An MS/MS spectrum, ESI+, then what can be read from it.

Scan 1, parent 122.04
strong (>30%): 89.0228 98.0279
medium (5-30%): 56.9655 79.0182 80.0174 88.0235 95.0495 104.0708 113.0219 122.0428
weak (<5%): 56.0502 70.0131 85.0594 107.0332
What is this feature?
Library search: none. No confident formula. Retention time: 222 s.

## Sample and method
Organism: Nostoc punctiforme
Instrument: Q Exactive
Preparation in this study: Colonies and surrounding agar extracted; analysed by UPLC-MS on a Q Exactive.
Genotype: wild type
Medium: BG110 agar (no nitrogen)
Strain: ATCC 29133 (PCC 73102)
Extract: colony and surrounding agar
Project: Nostoc punctiforme ATCC 29133
